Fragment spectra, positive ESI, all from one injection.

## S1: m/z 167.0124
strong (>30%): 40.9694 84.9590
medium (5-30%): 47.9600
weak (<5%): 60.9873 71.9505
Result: Reads as inorganic or metal-containing ion. Estimated probability 0.80. tR 238 s.

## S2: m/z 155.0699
strong (>30%): 43.0169 [C2H3O+] 81.0699 [C6H9+] 155.0698 [precursor]
medium (5-30%): 43.0541 [C3H7+] 53.0374 [C4H5+] 56.9634 72.9840 77.0378 [C6H5+] 83.0479 [C5H7O+] 91.0535 [C7H7+] 97.9682 109.0622 110.9921 137.0603 [C8H9O2+]
Result: C8H11O3+; most likely C8H10O3 as [M+H]+. No structure assigned. Estimated probability 0.77. tR 259 s.

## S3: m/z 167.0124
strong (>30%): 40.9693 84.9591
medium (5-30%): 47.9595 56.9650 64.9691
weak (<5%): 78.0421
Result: Reads as inorganic or metal-containing ion. Estimated probability 0.80. tR 294 s.

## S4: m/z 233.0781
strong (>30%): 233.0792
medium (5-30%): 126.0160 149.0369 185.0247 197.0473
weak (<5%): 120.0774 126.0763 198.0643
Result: The ion is C11H14NaO4+. This ion alone may not settle the call. tR 298 s.

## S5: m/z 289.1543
strong (>30%): 118.0647 [C8H8N+] 150.0910 [C9H12NO+] 233.1646 [C14H21N2O+] 261.1593 [C15H21N2O2+]
medium (5-30%): 84.0809 [C5H10N+] 116.1063 [C6H14NO+] 139.0865 [C7H11N2O+] 184.1109 [C13H14N+] 201.1375 [C13H17N2+] 229.1330 [C14H17N2O+] 257.1286 [C15H17N2O2+]
weak (<5%): 117.0908 [C6H13O2+] 131.0501 201.0657 [C11H9N2O2+]
Result: C16H21N2O3+; most likely C16H20N2O3 as [M+H]+. No structure assigned. Estimated probability 0.83. tR 317 s.
Candidates for C16H20N2O3 [M+H]+, with the chance of each: COC1(Cc2ccccc2)N=C(O)C(=CC(C)C)N=C1O (14%) | COc1ccc(N2CC(=O)NC3(CCCC3)C2=O)cc1C (3%) | none of these (83%)

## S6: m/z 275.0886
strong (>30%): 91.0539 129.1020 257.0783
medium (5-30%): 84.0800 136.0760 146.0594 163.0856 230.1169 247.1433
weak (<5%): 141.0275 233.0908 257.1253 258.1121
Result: Mass differences fit H2O to 257.0783. Low-mass fragments fit 129.1020 C6H13N2O+, 91.0539 C7H7+, 84.0800 C5H10N+. tR 322 s.

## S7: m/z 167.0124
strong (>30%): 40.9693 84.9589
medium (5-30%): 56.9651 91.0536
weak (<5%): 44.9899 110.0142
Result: Reads as inorganic or metal-containing ion. Estimated probability 0.80. tR 356 s.

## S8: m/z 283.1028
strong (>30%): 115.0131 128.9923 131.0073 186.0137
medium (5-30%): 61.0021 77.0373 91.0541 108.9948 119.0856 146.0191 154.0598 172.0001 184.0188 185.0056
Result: Mass differences fit C5H7NO3 to 154.0598. tR 386 s.

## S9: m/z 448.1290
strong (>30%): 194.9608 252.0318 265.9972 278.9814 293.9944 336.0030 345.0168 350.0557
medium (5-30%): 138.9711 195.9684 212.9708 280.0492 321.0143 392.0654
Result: Mass differences fit C4H8 to 392.0654. tR 397 s.

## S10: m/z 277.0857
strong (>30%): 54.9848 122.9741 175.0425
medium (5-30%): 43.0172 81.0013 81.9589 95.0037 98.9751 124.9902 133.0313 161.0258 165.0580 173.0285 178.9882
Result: Probably not a sample metabolite as such: calcium adduct ion, CaC12H17N2O3+. A better scan would help confirm this. Estimated probability 0.74. tR 405 s.

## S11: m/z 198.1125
strong (>30%): 43.0171 [C2H3O+] 83.0115 [C4H3O2+] 96.0443 [C5H6NO+] 97.0276 [C5H5O2+] 97.0634 125.0236 [C6H5O3+] 139.0395 [C7H7O3+]
medium (5-30%): 55.0177 [C3H3O+] 72.0434 [C3H6NO+] 86.0945 91.0550 100.0388 [C4H6NO2+] 124.0388 [C6H6NO2+] 138.0895
Result: Tentative composition C10H16NO3+. Estimated probability 0.80. tR 447 s.

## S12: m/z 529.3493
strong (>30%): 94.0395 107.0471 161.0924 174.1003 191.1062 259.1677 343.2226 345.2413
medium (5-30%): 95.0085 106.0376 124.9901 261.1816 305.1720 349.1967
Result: Low-mass fragments fit 94.0395 C4H4N3+. tR 475 s.

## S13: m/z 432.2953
strong (>30%): 74.0237 [C2H4NO2+] 104.0342 [C3H6NO3+] 354.2641 [C20H36NO4+]
medium (5-30%): 60.0440 [C2H6NO+] 81.0701 [C6H9+] 95.0856 [C7H11+] 146.0447 [C5H8NO4+] 245.2264 263.2363 [C18H31O+] 290.2480 [C19H32NO+] 292.2633 [C19H34NO+] 308.2586 [C19H34NO2+] 336.2538 [C20H34NO3+] 372.2744 [C20H38NO5+]
Result: Likely 4-acetyloxy-2-amino-3,5,14-trihydroxyicos-6-enoic acid, CCCCCCC(O)CCCCCCC=CC(O)C(OC(C)=O)C(O)C(N)C(=O)O or a close isomer (C22H41NO7, [M+H]+). Estimated probability 0.78. tR 479 s.
Candidates for C22H41NO7 [M+H]+, with the chance of each: Sphingofungin C, CCCCCCC(O)CCCCCCC=CC(OC(C)=O)C(O)C(O)C(N)C(=O)O (21%) | 4-acetyloxy-2-amino-3,5,14-trihydroxyicos-6-enoic acid, CCCCCCC(O)CCCCCCC=CC(O)C(OC(C)=O)C(O)C(N)C(=O)O (4%) | none of these (75%)

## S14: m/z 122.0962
strong (>30%): 79.0541 [C6H7+] 122.0956 [precursor]
medium (5-30%): 42.0321 53.0392 [C4H5+] 62.9738 65.0380 [C5H5+] 106.0641 [C7H8N+] 120.0818
weak (<5%): 55.0538 [C4H7+] 56.9649 81.0695 [C6H9+] 81.9397 107.0720
Result: [M+H]+ of C8H11N; a weak lead is 2,4,6-Trimethylpyridine, Cc1cc(C)nc(C)c1 or something close to it. Class: Pyridines and derivatives. Estimated probability 0.51. tR 498 s.
Candidates for C8H11N [M+H]+, with the chance of each: 2,4,6-Trimethylpyridine, Cc1cc(C)nc(C)c1 (44%) | 2,3,6-trimethylpyridine, Cc1ccc(C)c(C)n1 (5%) | none of these (51%)

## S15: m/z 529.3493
strong (>30%): 131.0467 [C7H8NaO+] 192.1116 207.0989 [C10H16NaO3+] 511.3405 529.3527 [precursor]
medium (5-30%): 108.0540 115.0755 [C6H11O2+] 121.0251 [C5H6NaO2+] 161.0940 [C9H14NaO+] 184.1361 275.1653 359.2184 [C20H32NaO4+] 427.2800 [C25H40NaO4+] 445.2946 [C27H41O5+]
Result: Tentative composition C30H50NaO6+. Estimated probability 0.70. tR 501 s.

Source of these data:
Species: Aspergillus section Flavi
Mass spectrometer: Agilent Quadrupole Time-of-Flight LC/MS
Material: agar culture plugs
Time: 7 days
Medium: Czapek yeast agar (CYA)
Extract: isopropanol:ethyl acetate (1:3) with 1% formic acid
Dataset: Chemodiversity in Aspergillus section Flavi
